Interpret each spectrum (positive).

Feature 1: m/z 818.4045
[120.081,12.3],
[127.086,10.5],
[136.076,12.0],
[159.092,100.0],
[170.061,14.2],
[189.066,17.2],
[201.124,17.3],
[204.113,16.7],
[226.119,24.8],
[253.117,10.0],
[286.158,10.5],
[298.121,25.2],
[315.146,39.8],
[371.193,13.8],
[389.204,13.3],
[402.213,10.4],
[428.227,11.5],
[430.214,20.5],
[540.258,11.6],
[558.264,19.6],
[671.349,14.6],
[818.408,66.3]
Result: Fragments with one fitting formula: 159.092 C10H11N2+, 136.076 C8H10NO+, 120.081 C8H10N+. Possible markers: 159.092 (tryptophan immonium). RT 4.7 min.

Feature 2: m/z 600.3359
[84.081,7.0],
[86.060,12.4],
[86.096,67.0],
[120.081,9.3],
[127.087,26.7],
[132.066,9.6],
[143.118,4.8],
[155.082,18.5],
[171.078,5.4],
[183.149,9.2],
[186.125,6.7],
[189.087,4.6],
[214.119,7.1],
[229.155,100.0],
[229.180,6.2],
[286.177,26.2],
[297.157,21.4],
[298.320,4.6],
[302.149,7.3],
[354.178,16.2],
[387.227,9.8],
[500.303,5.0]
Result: Fragments with one fitting formula: 155.082 C7H11N2O2+, 132.066 C5H10NO3+, 127.087 C6H11N2O+, 120.081 C8H10N+, 86.096 C5H12N+, 86.060 C4H8NO+, 84.081 C5H10N+. Possible markers: 86.096 (leucine or isoleucine immonium). RT 4.7 min.

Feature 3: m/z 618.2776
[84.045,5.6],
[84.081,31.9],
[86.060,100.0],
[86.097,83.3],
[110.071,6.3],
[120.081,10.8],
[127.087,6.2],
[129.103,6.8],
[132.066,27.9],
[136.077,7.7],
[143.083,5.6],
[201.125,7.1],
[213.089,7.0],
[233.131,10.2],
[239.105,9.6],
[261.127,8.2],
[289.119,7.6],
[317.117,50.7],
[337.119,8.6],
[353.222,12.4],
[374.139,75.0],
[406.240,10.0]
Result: Fragments with one fitting formula: 129.103 C6H13N2O+, 127.087 C6H11N2O+, 120.081 C8H10N+, 110.071 C5H8N3+, 86.097 C5H12N+, 86.060 C4H8NO+, 84.081 C5H10N+, 84.045 C4H6NO+. Possible markers: 86.097 (leucine or isoleucine immonium), 84.081 (lysine or pipecolate immonium). RT 4.7 min.

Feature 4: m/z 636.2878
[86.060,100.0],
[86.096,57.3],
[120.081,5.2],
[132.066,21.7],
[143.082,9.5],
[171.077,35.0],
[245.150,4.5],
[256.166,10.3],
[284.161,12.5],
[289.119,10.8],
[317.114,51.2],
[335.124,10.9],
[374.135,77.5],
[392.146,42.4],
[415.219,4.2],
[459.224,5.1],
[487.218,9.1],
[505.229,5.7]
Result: Fragments with one fitting formula: 171.077 C7H11N2O3+, 143.082 C6H11N2O2+, 132.066 C5H10NO3+, 120.081 C8H10N+, 86.096 C5H12N+, 86.060 C4H8NO+. Possible markers: 86.096 (leucine or isoleucine immonium). Ranked ion formulas (unconfirmed): C29H42N5O11+, score 0.08. RT 4.7 min.

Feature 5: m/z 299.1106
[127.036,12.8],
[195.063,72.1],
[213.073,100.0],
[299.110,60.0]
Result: Likely 3R-[3R-(3R-Hydroxybutyryloxy)-butyryloxy)buteric acid, CC(O)CC(=O)OC(C)CC(=O)OC(C)CC(=O)O (C12H20O7, [M+Na]+). (p = 0.71). RT 4.8 min.
Peak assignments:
- 299.110 = C12H20NaO7+ (precursor)
- 213.073 = C8H14NaO5+ loss of C4H6O2
- 195.063 = C8H12NaO4+
- 127.036 = C4H8NaO3+
Possible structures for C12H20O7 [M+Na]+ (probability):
- 3R-[3R-(3R-Hydroxybutyryloxy)-butyryloxy)buteric acid, CC(O)CC(=O)OC(C)CC(=O)OC(C)CC(=O)O (71%)
- none of these (29%)

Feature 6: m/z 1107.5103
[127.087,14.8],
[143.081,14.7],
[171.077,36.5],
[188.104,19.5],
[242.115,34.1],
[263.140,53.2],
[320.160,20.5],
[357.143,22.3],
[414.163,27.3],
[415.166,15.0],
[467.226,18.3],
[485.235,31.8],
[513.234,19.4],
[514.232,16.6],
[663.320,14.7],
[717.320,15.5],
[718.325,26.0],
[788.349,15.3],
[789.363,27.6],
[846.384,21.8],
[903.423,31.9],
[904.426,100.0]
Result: Losses from the precursor: C8H13NO5 to 904.426. Fragments with one fitting formula: 171.077 C7H11N2O3+, 143.081 C6H11N2O2+, 127.087 C6H11N2O+. RT 4.8 min.

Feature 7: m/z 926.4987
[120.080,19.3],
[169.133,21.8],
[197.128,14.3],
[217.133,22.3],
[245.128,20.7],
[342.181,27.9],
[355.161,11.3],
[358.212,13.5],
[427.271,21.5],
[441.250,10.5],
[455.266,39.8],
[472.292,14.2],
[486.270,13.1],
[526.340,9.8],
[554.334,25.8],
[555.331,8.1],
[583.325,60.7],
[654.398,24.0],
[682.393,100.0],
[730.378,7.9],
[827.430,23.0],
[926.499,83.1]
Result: Tentatively CCC(C)C(NC(=O)C(Cc1ccccc1)NC(=O)C1CCCN1C(=O)C1CCCN1C(=O)C(N)C(C)C)C(=O)NC(CCC(N)=O)C(=O)N1CCCC1C(=O)NC(CCC(=O)O)C(=O)O or a related isomer (C45H67N9O12, [M+H]+). (p = 0.50). RT 4.8 min.
Peak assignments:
- 926.499 = C45H68N9O12+ (precursor)
- 827.430 = C40H59N8O11+ loss of C5H9NO
- 358.212 = C20H28N3O3+
- 342.181 = C19H24N3O3+
- 245.128 = C14H17N2O2+
- 217.133 = C13H17N2O+
- 197.128 = C10H17N2O2+
- 169.133 = C9H17N2O+
- 120.080 = C8H10N+

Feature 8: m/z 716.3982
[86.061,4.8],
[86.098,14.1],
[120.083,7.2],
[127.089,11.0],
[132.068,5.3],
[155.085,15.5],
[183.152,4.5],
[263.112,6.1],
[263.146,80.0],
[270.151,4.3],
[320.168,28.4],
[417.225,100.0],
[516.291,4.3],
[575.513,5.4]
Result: Ion formula probably C33H55N7NaO9+. This ion alone may not settle the call. (p = 0.69). RT 4.8 min.
Peak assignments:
- 263.146 = C8H19N6O4+
- 155.085 = C12H11+

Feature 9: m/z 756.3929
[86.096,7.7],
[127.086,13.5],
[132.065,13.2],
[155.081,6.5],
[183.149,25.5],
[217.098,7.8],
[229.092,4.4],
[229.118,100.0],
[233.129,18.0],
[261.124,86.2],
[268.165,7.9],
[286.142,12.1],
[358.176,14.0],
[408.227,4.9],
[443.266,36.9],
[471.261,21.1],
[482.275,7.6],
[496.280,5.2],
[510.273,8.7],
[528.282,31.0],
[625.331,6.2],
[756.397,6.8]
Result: Fragments with one fitting formula: 132.065 C5H10NO3+, 127.086 C6H11N2O+, 86.096 C5H12N+. RT 4.8 min.

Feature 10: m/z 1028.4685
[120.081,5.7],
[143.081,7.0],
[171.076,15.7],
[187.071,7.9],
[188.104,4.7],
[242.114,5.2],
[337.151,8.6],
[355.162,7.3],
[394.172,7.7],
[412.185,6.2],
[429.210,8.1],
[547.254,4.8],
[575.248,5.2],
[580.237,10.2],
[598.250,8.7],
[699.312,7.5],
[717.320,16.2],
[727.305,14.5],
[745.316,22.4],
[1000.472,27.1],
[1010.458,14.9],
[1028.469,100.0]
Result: Losses from the precursor: H2O to 1010.458, CO to 1000.472. Fragments with one fitting formula: 171.076 C7H11N2O3+, 143.081 C6H11N2O2+, 120.081 C8H10N+. Possible markers: 120.081 (phenylalanine immonium). RT 4.8 min.

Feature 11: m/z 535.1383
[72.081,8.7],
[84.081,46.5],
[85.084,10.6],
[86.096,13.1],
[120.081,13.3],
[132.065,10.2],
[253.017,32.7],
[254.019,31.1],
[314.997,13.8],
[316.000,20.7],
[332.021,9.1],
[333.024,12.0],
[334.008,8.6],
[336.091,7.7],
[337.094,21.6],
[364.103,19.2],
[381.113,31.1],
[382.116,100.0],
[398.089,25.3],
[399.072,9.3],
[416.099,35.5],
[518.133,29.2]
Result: Fragments with one fitting formula: 132.065 C5H10NO3+, 120.081 C8H10N+, 86.096 C5H12N+, 84.081 C5H10N+, 72.081 C4H10N+. Possible markers: 84.081 (lysine or pipecolate immonium). RT 4.8 min.

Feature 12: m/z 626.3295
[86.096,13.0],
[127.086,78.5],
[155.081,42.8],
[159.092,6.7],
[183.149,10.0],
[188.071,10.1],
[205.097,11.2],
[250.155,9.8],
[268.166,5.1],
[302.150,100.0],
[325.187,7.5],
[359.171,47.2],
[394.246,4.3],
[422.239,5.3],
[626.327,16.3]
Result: Likely formula C31H43N7O7 ([M+H]+, ion C31H44N7O7+). (p = 0.83). RT 4.8 min.
Peak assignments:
- 626.327 = C31H44N7O7+ (precursor)
- 422.239 = C20H32N5O5+
- 394.246 = C19H32N5O4+
- 359.171 = C18H23N4O4+
- 325.187 = C15H25N4O4+
- 302.150 = C16H20N3O3+
- 268.166 = C13H22N3O3+
- 250.155 = C13H20N3O2+
- 205.097 = C11H13N2O2+
- 188.071 = C11H10NO2+
- 183.149 = C10H19N2O+
- 159.092 = C10H11N2+
- 155.081 = C7H11N2O2+
- 127.086 = C6H11N2O+
- 86.096 = C5H12N+
Possible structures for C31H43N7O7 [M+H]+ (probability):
- CC(C)CC(NC(=O)C1CCCN1C(=O)CN)C(=O)NCC(=O)N1CCCC1C(=O)NC(Cc1c[nH]c2ccccc12)C(=O)O (in silico) (10%)
- CCC(C)C(NC(=O)C1CCCN1C(=O)CN)C(=O)NCC(=O)N1CCCC1C(=O)NC(Cc1c[nH]c2ccccc12)C(=O)O (in silico) (5%)
- none of these (85%)

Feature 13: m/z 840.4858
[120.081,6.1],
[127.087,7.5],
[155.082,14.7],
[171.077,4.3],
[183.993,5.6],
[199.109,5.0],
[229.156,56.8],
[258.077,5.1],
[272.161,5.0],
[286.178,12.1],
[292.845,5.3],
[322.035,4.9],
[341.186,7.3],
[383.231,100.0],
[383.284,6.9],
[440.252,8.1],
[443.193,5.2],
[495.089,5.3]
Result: Fragments with one fitting formula: 155.082 C7H11N2O2+, 127.087 C6H11N2O+, 120.081 C8H10N+. RT 4.8 min.

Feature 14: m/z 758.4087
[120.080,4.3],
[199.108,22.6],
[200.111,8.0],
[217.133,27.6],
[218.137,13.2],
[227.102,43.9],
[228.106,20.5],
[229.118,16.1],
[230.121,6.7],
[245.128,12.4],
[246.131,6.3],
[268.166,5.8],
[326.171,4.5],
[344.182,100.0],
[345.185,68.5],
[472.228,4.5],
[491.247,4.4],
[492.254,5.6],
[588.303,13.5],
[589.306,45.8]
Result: Likely formula C37H55N7O10 ([M+H]+, ion C37H56N7O10+). Likely class: Carboxylic acids and derivatives. (p = 0.85). RT 4.8 min.
Peak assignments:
- 589.306 = C24H43N7O10+•
- 588.303 = C29H42N5O8+
- 492.254 = C21H38N3O10+
- 491.247 = C19H35N6O9+
- 472.228 = C21H34N3O9+
- 345.185 = C24H25O2+
- 344.182 = C15H26N3O6+
- 326.171 = C15H24N3O5+
- 268.166 = C13H22N3O3+
- 246.131 = C7H16N7O3+
- 245.128 = C14H17N2O2+
- 229.118 = C10H17N2O4+
- 227.102 = C10H15N2O4+
- 217.133 = C13H17N2O+
- 199.108 = C9H15N2O3+
- 120.080 = C8H10N+
Possible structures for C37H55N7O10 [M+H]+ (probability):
- CC(NC(=O)C(N)C(C)C)C(=O)N1CCCC1C(=O)NC(Cc1ccccc1)C(=O)N1CCCC1C(=O)NC(CCC(=O)O)C(=O)NC(C(=O)O)C(C)C (in silico) (22%)
- none of these (78%)

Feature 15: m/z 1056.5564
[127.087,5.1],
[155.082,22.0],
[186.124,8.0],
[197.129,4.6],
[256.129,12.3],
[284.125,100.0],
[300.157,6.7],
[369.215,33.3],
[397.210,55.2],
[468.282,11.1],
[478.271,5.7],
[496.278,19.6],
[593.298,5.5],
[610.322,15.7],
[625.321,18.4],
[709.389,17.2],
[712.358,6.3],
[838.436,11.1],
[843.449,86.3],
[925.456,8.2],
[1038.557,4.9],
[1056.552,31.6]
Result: Likely formula C46H77N11O17 ([M+H]+, ion C46H78N11O17+). (p = 0.82). RT 4.9 min.
Peak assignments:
- 1056.552 = C46H78N11O17+ (precursor)
- 256.129 = C11H18N3O4+
- 197.129 = C10H17N2O2+
- 186.124 = C8H16N3O2+
- 155.082 = C7H11N2O2+
- 127.087 = C6H11N2O+

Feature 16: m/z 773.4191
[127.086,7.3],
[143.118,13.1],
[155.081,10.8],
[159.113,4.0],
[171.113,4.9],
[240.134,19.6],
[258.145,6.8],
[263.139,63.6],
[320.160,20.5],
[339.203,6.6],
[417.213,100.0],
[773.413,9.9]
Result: Likely formula C37H56N8O10 ([M+H]+, ion C37H57N8O10+). Likely class: Carboxylic acids and derivatives. (p = 0.83). RT 4.9 min.
Peak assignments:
- 773.413 = C37H57N8O10+ (precursor)
- 320.160 = C16H22N3O4+
- 263.139 = C14H19N2O3+
- 258.145 = C11H20N3O4+
- 240.134 = C11H18N3O3+
- 171.113 = C8H15N2O2+
- 159.113 = C7H15N2O2+
- 155.081 = C7H11N2O2+
- 143.118 = C7H15N2O+
- 127.086 = C6H11N2O+

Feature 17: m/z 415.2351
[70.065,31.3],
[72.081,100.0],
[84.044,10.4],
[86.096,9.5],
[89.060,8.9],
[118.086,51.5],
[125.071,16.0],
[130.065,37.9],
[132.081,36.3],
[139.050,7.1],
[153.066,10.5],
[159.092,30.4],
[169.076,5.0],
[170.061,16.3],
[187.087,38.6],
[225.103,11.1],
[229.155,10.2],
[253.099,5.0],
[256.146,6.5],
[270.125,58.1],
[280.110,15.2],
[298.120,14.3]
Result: Tentatively CCC(C)C(NC(=O)C(Cc1c[nH]c2ccccc12)NC(=O)C1CCCN1)C(=O)O or a related isomer (C22H30N4O4, [M+H]+). Likely class: Carboxylic acids and derivatives. This scan alone may not settle the call. (p = 0.51). RT 4.9 min.
Peak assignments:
- 298.120 = C18H18O4+•
- 280.110 = C18H16O3+•
- 229.155 = C11H21N2O3+
- 225.103 = C14H13N2O+
- 187.087 = C11H11N2O+
- 170.061 = C11H8NO+
- 169.076 = C11H9N2+
- 159.092 = C10H11N2+
- 153.066 = C7H9N2O2+
- 139.050 = C6H7N2O2+
- 132.081 = C9H10N+
- 130.065 = C9H8N+
- 125.071 = C6H9N2O+
- 118.086 = C5H12NO2+
- 86.096 = C5H12N+
- 84.044 = C4H6NO+
- 72.081 = C4H10N+
- 70.065 = C4H8N+
Possible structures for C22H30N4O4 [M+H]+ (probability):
- CCC(C)C(NC(=O)C(Cc1c[nH]c2ccccc12)NC(=O)C1CCCN1)C(=O)O (19%)
- CC(C)CC(NC(=O)C(Cc1c[nH]c2ccccc12)NC(=O)C1CCCN1)C(=O)O (9%)
- none of these (72%)

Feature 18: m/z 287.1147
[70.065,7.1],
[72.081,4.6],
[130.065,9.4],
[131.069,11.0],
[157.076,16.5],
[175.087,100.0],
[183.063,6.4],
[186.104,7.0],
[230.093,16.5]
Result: Likely formula C14H14N4O3 ([M+H]+, ion C14H15N4O3+). Likely class: Pteridines and derivatives. This scan alone may not settle the call. (p = 0.86). RT 4.9 min.
Peak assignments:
- 230.093 = C12H12N3O2+ loss of C2H3NO
- 175.087 = C10H11N2O+
- 157.076 = C10H9N2+
- 130.065 = C9H8N+
- 72.081 = C4H10N+
- 70.065 = C4H8N+
Possible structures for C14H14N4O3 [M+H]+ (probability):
- 10-(methoxymethyl)-7,8-dimethylbenzo[g]pteridine-2,4-dione, COCn1c2nc(=O)[nH]c(=O)c-2nc2cc(C)c(C)cc21 (26%)
- 10-(2-hydroxyethyl)-7,8-dimethylbenzo[g]pteridine-2,4-dione, Cc1cc2nc3c(=O)[nH]c(=O)nc-3n(CCO)c2cc1C (7%)
- COCn1c(=O)nc(O)c2nc3cc(C)c(C)cc3nc21 (in silico) (4%)
- none of these (63%)

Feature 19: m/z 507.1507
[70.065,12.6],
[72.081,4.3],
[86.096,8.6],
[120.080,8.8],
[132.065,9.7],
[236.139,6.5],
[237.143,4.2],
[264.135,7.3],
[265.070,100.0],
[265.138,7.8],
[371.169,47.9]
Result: Likely lumichrome, Cc1cc2nc3[nH]c(=O)[nH]c(=O)c3nc2cc1C (C12H10N4O2, [2M+Na]+). Likely class: Pteridines and derivatives. This ion alone may not settle the call. (p = 0.88). RT 4.9 min.
Peak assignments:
- 265.070 = C12H10N4NaO2+
- 132.065 = C5H10NO3+
- 120.080 = C8H10N+
- 72.081 = C4H10N+
- 70.065 = C4H8N+

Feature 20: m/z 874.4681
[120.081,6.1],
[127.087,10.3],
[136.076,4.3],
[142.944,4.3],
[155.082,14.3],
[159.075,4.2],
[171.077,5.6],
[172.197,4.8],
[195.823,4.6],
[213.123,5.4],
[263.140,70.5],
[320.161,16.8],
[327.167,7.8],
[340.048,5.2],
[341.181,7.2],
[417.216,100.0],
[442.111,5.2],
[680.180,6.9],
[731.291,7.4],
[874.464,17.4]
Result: Fragments with one fitting formula: 171.077 C7H11N2O3+, 155.082 C7H11N2O2+, 127.087 C6H11N2O+, 120.081 C8H10N+. RT 5.0 min.

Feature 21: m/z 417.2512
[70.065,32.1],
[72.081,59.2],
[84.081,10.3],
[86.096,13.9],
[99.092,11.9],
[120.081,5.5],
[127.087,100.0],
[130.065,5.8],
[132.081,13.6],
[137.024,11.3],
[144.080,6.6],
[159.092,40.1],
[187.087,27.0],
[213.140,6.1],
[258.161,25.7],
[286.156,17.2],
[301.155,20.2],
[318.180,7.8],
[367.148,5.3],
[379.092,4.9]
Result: Tentatively CC(C)CC(NC(=O)C(N)C(C)C)C(=O)NC(Cc1c[nH]c2ccccc12)C(=O)O or a related isomer (C22H32N4O4, [M+H]+). Likely class: Polypeptides. (p = 0.52). RT 5.0 min.
Peak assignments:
- 301.155 = C17H21N2O3+
- 286.156 = C18H22O3+•
- 258.161 = C15H20N3O+
- 187.087 = C11H11N2O+
- 159.092 = C10H11N2+
- 144.080 = C10H10N+
- 137.024 = C7H5O3+
- 132.081 = C9H10N+
- 130.065 = C9H8N+
- 127.087 = C6H11N2O+
- 120.081 = C8H10N+
- 99.092 = C5H11N2+
- 86.096 = C5H12N+
- 84.081 = C5H10N+
- 72.081 = C4H10N+
- 70.065 = C4H8N+
Possible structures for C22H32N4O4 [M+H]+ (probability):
- CC(C)CC(NC(=O)C(N)C(C)C)C(=O)NC(Cc1c[nH]c2ccccc12)C(=O)O (13%)
- CCC(C)C(NC(=O)C(N)C(C)C)C(=O)NC(Cc1c[nH]c2ccccc12)C(=O)O (5%)
- none of these (82%)

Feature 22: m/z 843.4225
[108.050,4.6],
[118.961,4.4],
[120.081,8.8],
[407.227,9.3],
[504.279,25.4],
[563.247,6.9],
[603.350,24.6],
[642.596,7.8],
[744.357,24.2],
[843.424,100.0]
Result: Ion formula probably C38H60N8NaO12+. (p = 0.58). RT 5.0 min.
Peak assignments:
- 843.424 = C38H60N8NaO12+ (precursor)
- 120.081 = C8H10N+
Possible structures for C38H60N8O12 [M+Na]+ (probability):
- CC(C)CC(NC(=O)C(NC(=O)C1CCCN1C(=O)C(CCC(=O)O)NC(=O)C1CCC(=O)N1)C(C)C)C(=O)NCC(=O)N1CCCC1C(=O)NC(C(=O)O)C(C)C (in silico) (10%)
- none of these (90%)

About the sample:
Species: Burkholderia
Acquired on: Orbitrap ID-X
Method: Orbitrap ID-X LC-MS/MS
Medium: 2S4G
Extract: methanol pellet extraction
Project: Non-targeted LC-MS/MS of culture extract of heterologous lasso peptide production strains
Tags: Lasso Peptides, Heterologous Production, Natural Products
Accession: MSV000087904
